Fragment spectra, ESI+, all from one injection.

{"title": 1, "precursor": 679.5120, "precursor_charge": "1+", "peakList": [[83.0856, 3, "C6H11+"], [100.1120, 38, "C6H14N+"], [111.0440, 4, "C6H7O2+"], [127.0866, 3, "C6H11N2O+"], [128.0705, 6, "C6H10NO2+"], [139.0865, 5, "C7H11N2O+"], [140.0706, 3, "C7H10NO2+"], [182.1539, 15, "C11H20NO+"], [209.1648, 40, "C12H21N2O+"], [210.1488, 45, "C12H20NO2+"], [226.1915, 8, "C12H24N3O+"], [227.1754, 3, "C12H23N2O2+"], [228.1594, 5, "C12H22NO3+"], [309.2530, 3, "C18H33N2O2+"], [326.2799, 9, "C18H36N3O2+"], [336.2280, 9, "C18H30N3O3+"], [343.3065, 2, "C18H39N4O2+"], [435.3327, 6, "C24H43N4O3+"], [436.3170, 3, "C24H42N3O4+"], [452.3596, 6, "C24H46N5O3+"], [661.5009, 18, "C36H65N6O5+ (loss of H2O)"], [679.5118, 100, "C36H67N6O6+ (precursor)"]]}
Call: [M+H]+ of C36H66N6O6; a weak lead is O=C1CCCCC(=O)NCCCCCCNC(=O)CCCCC(=O)NCCCCCCNC(=O)CCCCC(=O)NCCCCCCN1 or something close to it. Class: Lactams. (p = 0.51). RT 325 s.
Chance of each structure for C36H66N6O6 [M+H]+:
- 0.35 O=C1CCCCC(=O)NCCCCCCNC(=O)CCCCC(=O)NCCCCCCNC(=O)CCCCC(=O)NCCCCCCN1
- 0.65 not listed

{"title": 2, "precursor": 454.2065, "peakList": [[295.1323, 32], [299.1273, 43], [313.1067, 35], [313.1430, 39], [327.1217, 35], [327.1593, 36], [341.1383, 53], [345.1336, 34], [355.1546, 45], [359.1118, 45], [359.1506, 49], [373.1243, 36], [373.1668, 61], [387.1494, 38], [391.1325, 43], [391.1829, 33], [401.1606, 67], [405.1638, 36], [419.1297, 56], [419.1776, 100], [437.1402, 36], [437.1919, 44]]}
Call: The ion is C22H32NO9+. A better scan would help confirm this. RT 330 s.

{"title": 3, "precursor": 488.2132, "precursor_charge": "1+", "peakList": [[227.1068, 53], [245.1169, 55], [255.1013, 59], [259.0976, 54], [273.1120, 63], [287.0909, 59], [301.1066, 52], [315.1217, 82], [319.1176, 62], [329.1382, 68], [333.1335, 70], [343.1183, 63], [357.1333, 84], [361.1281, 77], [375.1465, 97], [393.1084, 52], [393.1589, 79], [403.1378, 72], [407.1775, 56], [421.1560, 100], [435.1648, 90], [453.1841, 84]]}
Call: The ion is C22H34NO11+. RT 339 s.

{"title": 4, "precursor": 454.1701, "peakList": [[269.1172, 40, "C17H17O3+ (loss of C2H12NNaO7)"], [295.1322, 39], [299.1276, 41, "C18H19O4+ (loss of CH10NNaO6)"], [313.1066, 55, "C18H17O5+ (loss of CH12NNaO5)"], [313.1433, 61], [327.1225, 54], [331.1173, 42, "C18H19O6+ (loss of CH10NNaO4)"], [341.1011, 46], [341.1357, 52], [355.1549, 57], [359.1114, 52], [359.1480, 43, "C18H24NaO6+ (loss of CH5NO4)"], [373.1223, 65], [373.1686, 74], [391.1336, 59], [401.1205, 43], [401.1632, 74], [405.1084, 41], [419.1317, 100], [419.1797, 94], [437.1324, 79], [437.1864, 51]]}
Call: Tentative composition C19H29NNaO10+. Another ion of the same compound would help confirm this. (p = 0.75). RT 308 s.

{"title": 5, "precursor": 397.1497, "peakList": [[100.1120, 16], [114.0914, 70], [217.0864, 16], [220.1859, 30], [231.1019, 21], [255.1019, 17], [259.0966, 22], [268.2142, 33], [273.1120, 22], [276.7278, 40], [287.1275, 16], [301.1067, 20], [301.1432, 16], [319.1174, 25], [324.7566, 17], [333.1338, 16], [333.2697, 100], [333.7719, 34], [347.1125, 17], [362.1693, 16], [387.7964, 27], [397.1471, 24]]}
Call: Precursor loses CH2O2 + H2O to 333.1338, C6H12O6 to 217.0864. Fragments with one fitting formula: 114.0914 C6H12NO+, 100.1120 C6H14N+. RT 332 s.

{"title": 6, "precursor": 428.1545, "peakList": [[269.1170, 29, "C17H17O3+ (loss of C2H9NO7)"], [273.1124, 30, "C16H17O4+ (loss of C3H9NO6)"], [287.1276, 39, "C17H19O4+ (loss of C2H7NO6)"], [301.1069, 30, "C17H17O5+ (loss of C2H9NO5)"], [301.1432, 33, "C18H21O4+ (loss of CH5NO6)"], [315.1223, 47, "C18H19O5+ (loss of CH7NO5)"], [319.1173, 33, "C17H19O6+ (loss of C2H7NO4)"], [329.1381, 47], [333.0964, 34, "C17H17O7+ (loss of C2H9NO3)"], [333.1332, 47, "C18H21O6+ (loss of CH5NO4)"], [343.1179, 31], [347.1122, 42, "C18H19O7+ (loss of CH7NO3)"], [347.1495, 59], [357.1335, 31], [361.1292, 34], [365.1225, 36, "C18H21O8+ (loss of CH5NO2)"], [365.1606, 34], [375.1442, 70], [393.1166, 62, "C19H21O9+ (loss of H2O + NH3)"], [393.1551, 100], [411.1257, 29], [411.1731, 47]]}
Call: Ion C19H26NO10+, likely [M+NH4]+ of C19H22O10; structure open. (p = 0.96). RT 284 s.

{"title": 7, "precursor": 486.1968, "precursor_charge": "1+", "peakList": [[161.0961, 82, "C11H13O+"], [271.0959, 42], [285.1110, 47], [303.1225, 46, "C17H19O5+ (loss of C5H13NO6)"], [313.1059, 49], [327.1227, 46, "C19H19O5+ (loss of C3H13NO6)"], [331.1176, 47], [341.1022, 43, "C19H17O6+ (loss of C3H15NO5)"], [345.1335, 62, "C19H21O6+ (loss of C3H11NO5)"], [355.1176, 48, "C20H19O6+ (loss of C2H13NO5)"], [359.1135, 47, "C19H19O7+ (loss of C3H13NO4)"], [359.1490, 42, "C20H23O6+ (loss of C2H9NO5)"], [373.1283, 64, "C20H21O7+ (loss of C2H11NO4)"], [387.1427, 58, "C21H23O7+ (loss of CH9NO4)"], [391.1390, 61, "C20H23O8+ (loss of C2H9NO3)"], [401.1186, 51], [405.1542, 77, "C21H25O8+ (loss of CH7NO3)"], [419.1322, 74, "C21H23O9+ (loss of CH9NO2)"], [423.1683, 52], [433.1429, 85], [437.1483, 48], [451.1563, 100]]}
Call: Ion C22H32NO11+, likely [M+NH4]+ of C22H28O11; structure open. (p = 0.94). RT 315 s.

{"title": 8, "precursor": 442.2068, "peakList": [[283.1327, 33, "C18H19O3+ (loss of C3H13NO6)"], [287.1277, 33], [301.1066, 39], [301.1429, 35, "C18H21O4+ (loss of C3H11NO5)"], [315.1222, 42, "C18H19O5+ (loss of C3H13NO4)"], [319.1175, 32], [329.1014, 40, "C18H17O6+ (loss of C3H15NO3)"], [329.1388, 43, "C19H21O5+ (loss of C2H11NO4)"], [333.1328, 34, "C18H21O6+ (loss of C3H11NO3)"], [343.1543, 36, "C20H23O5+ (loss of CH9NO4)"], [347.1124, 54, "C18H19O7+ (loss of C3H13NO2)"], [347.1497, 33, "C19H23O6+ (loss of C2H9NO3)"], [361.1278, 56, "C19H21O7+ (loss of C2H11NO2)"], [361.1652, 36, "C20H25O6+ (loss of CH7NO3)"], [375.1029, 40], [379.1379, 53, "C19H23O8+ (loss of C2H9NO)"], [389.1208, 50], [389.1599, 61, "C21H25O7+ (loss of 2 H2O + NH3)"], [393.1109, 33], [407.1330, 100], [407.1721, 68], [425.1357, 47]]}
Call: Ion C21H32NO9+, likely [M+NH4]+ of C21H28O9; structure open. (p = 0.90). RT 309 s.

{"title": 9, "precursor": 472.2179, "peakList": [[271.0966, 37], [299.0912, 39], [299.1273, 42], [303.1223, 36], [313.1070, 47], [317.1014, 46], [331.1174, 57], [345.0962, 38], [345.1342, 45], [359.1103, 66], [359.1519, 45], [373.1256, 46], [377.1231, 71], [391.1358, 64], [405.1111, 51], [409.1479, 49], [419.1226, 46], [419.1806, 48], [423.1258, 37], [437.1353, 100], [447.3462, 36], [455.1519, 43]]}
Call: The ion is C22H34NO10+. RT 298 s.

{"title": 10, "precursor": 400.1967, "peakList": [[259.0964, 42], [259.1328, 32, "C16H19O3+ (loss of C3H11NO5)"], [273.1123, 35, "C16H17O4+ (loss of C3H13NO4)"], [287.0912, 31, "C16H15O5+ (loss of C3H15NO3)"], [287.1276, 40, "C17H19O4+ (loss of C2H11NO4)"], [291.1226, 32, "C16H19O5+ (loss of C3H11NO3)"], [301.1430, 40, "C18H21O4+ (loss of CH9NO4)"], [305.1015, 51, "C16H17O6+ (loss of C3H13NO2)"], [305.1381, 40, "C17H21O5+ (loss of C2H9NO3)"], [319.1174, 60, "C17H19O6+ (loss of C2H11NO2)"], [319.1540, 52, "C18H23O5+ (loss of CH7NO3)"], [323.1123, 32, "C16H19O7+ (loss of C3H11NO)"], [329.1381, 33, "C19H21O5+ (loss of H9NO3)"], [333.1337, 32, "C18H21O6+ (loss of CH9NO2)"], [337.1278, 68, "C17H21O7+ (loss of C2H9NO)"], [347.1119, 44], [347.1493, 71, "C19H23O6+ (loss of 2 H2O + NH3)"], [351.1076, 33], [365.1228, 100], [365.1601, 82, "C19H25O7+ (loss of H2O + NH3)"], [383.1327, 61], [383.1714, 45, "C19H27O8+ (loss of NH3)"]]}
Call: Ion C19H30NO8+, likely [M+NH4]+ of C19H26O8; structure open. (p = 0.93). RT 298 s.

{"title": 11, "precursor": 468.1861, "peakList": [[269.1170, 36, "C17H17O3+ (loss of C5H13NO7)"], [299.1280, 33, "C18H19O4+ (loss of C4H11NO6)"], [309.1482, 34, "C20H21O3+ (loss of C2H9NO7)"], [313.1432, 48, "C19H21O4+ (loss of C3H9NO6)"], [327.1228, 44, "C19H19O5+ (loss of C3H11NO5)"], [341.1379, 43, "C20H21O5+ (loss of C2H9NO5)"], [355.1175, 60, "C20H19O6+ (loss of C2H11NO4)"], [355.1551, 37, "C21H23O5+ (loss of CH7NO5)"], [359.1494, 37, "C20H23O6+ (loss of C2H7NO4)"], [369.1348, 33, "C21H21O6+ (loss of CH9NO4)"], [369.1692, 36], [373.1278, 58, "C20H21O7+ (loss of C2H9NO3)"], [373.1658, 34, "C21H25O6+ (loss of CH5NO4)"], [387.1411, 61], [401.1187, 41], [405.1518, 56], [415.1361, 43], [415.1836, 67, "C19H29NO9+•"], [419.1301, 53], [433.1407, 100], [433.1921, 49], [451.1542, 58]]}
Call: Tentative composition C22H30NO10+. (p = 0.65). RT 327 s.

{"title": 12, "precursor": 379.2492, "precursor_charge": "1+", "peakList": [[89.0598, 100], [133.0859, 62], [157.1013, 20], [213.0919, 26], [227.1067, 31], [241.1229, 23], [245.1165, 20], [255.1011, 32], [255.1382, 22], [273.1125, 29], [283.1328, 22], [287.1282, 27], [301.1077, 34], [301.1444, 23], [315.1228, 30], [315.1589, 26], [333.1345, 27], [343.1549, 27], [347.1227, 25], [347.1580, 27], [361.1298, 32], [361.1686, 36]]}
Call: Tentative composition C22H35O5+. A better scan would help confirm this. Much of the strong signal is not assigned to this ion. RT 300 s.

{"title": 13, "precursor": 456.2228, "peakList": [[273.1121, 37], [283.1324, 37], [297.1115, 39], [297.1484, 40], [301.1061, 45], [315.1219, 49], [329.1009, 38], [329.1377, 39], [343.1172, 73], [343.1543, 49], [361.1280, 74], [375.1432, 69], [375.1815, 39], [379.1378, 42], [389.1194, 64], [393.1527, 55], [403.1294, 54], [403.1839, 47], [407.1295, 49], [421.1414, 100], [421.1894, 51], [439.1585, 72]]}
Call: The ion is C22H34NO9+. RT 338 s.

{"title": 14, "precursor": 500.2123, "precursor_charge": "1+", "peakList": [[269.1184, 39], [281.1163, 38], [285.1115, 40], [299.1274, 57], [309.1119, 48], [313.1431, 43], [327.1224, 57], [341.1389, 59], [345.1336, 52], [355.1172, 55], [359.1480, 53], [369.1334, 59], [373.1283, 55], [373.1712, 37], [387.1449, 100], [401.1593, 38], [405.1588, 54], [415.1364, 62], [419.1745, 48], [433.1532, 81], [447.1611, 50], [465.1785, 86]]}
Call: Ion C23H34NO11+, likely [M+NH4]+ of C23H30O11; structure open. RT 340 s.

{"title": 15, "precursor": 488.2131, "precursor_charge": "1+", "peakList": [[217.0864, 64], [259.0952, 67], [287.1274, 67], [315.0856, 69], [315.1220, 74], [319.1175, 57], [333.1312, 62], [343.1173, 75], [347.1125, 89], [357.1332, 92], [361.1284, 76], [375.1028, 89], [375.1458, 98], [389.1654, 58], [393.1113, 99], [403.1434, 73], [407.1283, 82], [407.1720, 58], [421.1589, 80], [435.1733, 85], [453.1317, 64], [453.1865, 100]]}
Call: Tentative composition C22H34NO11+. Another ion of the same compound would help confirm this. Much of the strong signal is not assigned to this ion. RT 315 s.

{"title": 16, "precursor": 430.2077, "peakList": [[243.1017, 27], [257.1172, 25], [271.0964, 29], [289.1067, 39], [303.1221, 32, "C17H19O5+ (loss of C3H13NO4)"], [307.1173, 26], [317.1018, 53, "C17H17O6+ (loss of C3H15NO3)"], [317.1383, 29, "C18H21O5+ (loss of C2H11NO4)"], [321.1327, 25, "C17H21O6+ (loss of C3H11NO3)"], [331.1174, 44, "C18H19O6+ (loss of C2H13NO3)"], [331.1541, 29, "C19H23O5+ (loss of CH9NO4)"], [335.1122, 55, "C17H19O7+ (loss of C3H13NO2)"], [349.1283, 65, "C18H21O7+ (loss of C2H11NO2)"], [353.1230, 27, "C17H21O8+ (loss of C3H11NO)"], [363.1071, 47], [367.1385, 55, "C18H23O8+ (loss of C2H9NO)"], [377.1217, 60], [377.1609, 46, "C20H25O7+ (loss of 2 H2O + NH3)"], [381.1135, 36], [395.1334, 100], [395.1716, 27, "C20H27O8+ (loss of H2O + NH3)"], [413.1379, 33]]}
Call: Ion C20H32NO9+, likely [M+NH4]+ of C20H28O9; structure open. (p = 0.76). RT 291 s.

{"title": 17, "precursor": 696.4379, "precursor_charge": "1+", "peakList": [[77.9992, 3], [87.0443, 19, "C4H7O2+"], [89.0598, 100, "C4H9O2+ (*CCOCCO)"], [96.9508, 4], [117.9362, 3], [131.0706, 6, "C6H11O3+"], [133.0859, 78, "C6H13O3+ (*CCOCCOCCO)"], [177.0908, 4, "C11H13O2+"], [177.1118, 9, "C8H17O4+ (*CCOCCOCCOCCO)"], [331.3422, 4]]}
Call: Likely HO-PEG15-OH, OCCOCCOCCOCCOCCOCCOCCOCCOCCOCCOCCOCCOCCOCCOCCO (C30H62O16, [M+NH4]+). Class: Organooxygen compounds. (p = 0.89). RT 293 s.
Chance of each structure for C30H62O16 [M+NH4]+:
- 0.89 HO-PEG15-OH, OCCOCCOCCOCCOCCOCCOCCOCCOCCOCCOCCOCCOCCOCCOCCO
- 0.11 not listed

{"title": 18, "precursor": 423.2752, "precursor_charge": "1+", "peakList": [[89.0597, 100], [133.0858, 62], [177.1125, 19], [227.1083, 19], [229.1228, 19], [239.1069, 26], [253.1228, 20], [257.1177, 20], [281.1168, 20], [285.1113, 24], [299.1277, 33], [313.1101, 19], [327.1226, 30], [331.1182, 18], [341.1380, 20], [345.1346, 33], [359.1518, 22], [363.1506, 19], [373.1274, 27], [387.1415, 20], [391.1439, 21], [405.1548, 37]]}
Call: Fragments with one fitting formula: 133.0858 C6H13O3+, 89.0597 C4H9O2+. RT 313 s.

{"title": 19, "precursor": 460.1813, "precursor_charge": "1+", "peakList": [[217.0862, 45, "C13H13O3+"], [231.1016, 48, "C14H15O3+"], [259.0968, 51], [273.1124, 47], [287.0909, 60], [301.1064, 55, "C17H17O5+ (loss of C3H13NO6)"], [305.1016, 45], [319.1176, 59, "C17H19O6+ (loss of C3H11NO5)"], [333.1012, 47], [333.1307, 52], [347.1124, 78, "C18H19O7+ (loss of C2H11NO4)"], [347.1495, 53, "C19H23O6+ (loss of CH7NO5)"], [365.1232, 85, "C18H21O8+ (loss of C2H9NO3)"], [375.1031, 45], [379.1389, 68, "C19H23O8+ (loss of CH7NO3)"], [393.1146, 59], [393.1635, 43, "C16H27NO10+•"], [397.1491, 53, "C19H25O9+ (loss of CH5NO2)"], [407.1328, 51, "C20H23O9+ (loss of 2 H2O + NH3)"], [407.1798, 61, "C17H29NO10+•"], [411.1235, 43], [425.1394, 100]]}
Call: The ion is C20H30NO11+. (p = 0.99). RT 316 s.

{"title": 20, "precursor": 502.1921, "precursor_charge": "1+", "peakList": [[213.0912, 39, "C14H13O2+"], [259.0967, 39, "C15H15O4+"], [301.1060, 52], [315.1223, 46], [329.1013, 62], [343.1178, 58, "C19H19O6+ (loss of C3H13NO6)"], [347.1123, 51], [357.0962, 43, "C19H17O7+ (loss of C3H15NO5)"], [361.1285, 57, "C19H21O7+ (loss of C3H11NO5)"], [371.1095, 54], [375.1065, 38, "C19H19O8+ (loss of C3H13NO4)"], [389.1216, 100, "C20H21O8+ (loss of C2H11NO4)"], [403.1417, 50], [407.1343, 86, "C20H23O9+ (loss of C2H9NO3)"], [417.1130, 50], [421.1551, 61], [431.1237, 52], [435.1223, 46], [449.1396, 65], [453.1388, 39, "C21H25O11+ (loss of CH7NO)"], [467.1527, 92], [485.1687, 42]]}
Call: Ion C22H32NO12+, likely [M+NH4]+ of C22H28O12; structure open. (p = 0.85). RT 285 s.
Chance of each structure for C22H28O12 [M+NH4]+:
- 0.27 COC(=O)C12OCC34C(CC(C(C)=O)C(C)(CC(=O)O)C3C(O)C1O)OC(=O)C(OC(C)=O)C24
- 0.73 not listed

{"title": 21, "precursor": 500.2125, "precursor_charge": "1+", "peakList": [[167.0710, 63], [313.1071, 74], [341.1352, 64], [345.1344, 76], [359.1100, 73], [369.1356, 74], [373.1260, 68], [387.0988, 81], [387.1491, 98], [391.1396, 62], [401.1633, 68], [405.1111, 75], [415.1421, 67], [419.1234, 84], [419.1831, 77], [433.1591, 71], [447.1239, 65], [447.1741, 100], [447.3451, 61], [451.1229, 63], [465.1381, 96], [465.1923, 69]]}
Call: The ion is C23H34NO11+. A better scan would help confirm this. RT 295 s.

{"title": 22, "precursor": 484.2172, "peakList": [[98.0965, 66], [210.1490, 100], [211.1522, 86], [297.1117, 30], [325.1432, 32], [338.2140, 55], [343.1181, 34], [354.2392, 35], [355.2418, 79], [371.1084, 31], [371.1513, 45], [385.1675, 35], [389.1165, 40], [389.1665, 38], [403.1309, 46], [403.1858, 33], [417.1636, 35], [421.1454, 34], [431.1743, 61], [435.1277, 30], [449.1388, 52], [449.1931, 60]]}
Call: The ion is C23H34NO10+. RT 324 s.

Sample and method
Source given for the study: environmental samples
Instrument: Q Exactive
Preparation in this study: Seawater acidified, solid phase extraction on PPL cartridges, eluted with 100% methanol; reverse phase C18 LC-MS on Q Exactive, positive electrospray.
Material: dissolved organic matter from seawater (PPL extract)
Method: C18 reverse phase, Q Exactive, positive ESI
Extract: solid phase extraction (PPL), methanol
Project: Lab ETNP 2017 and 2018
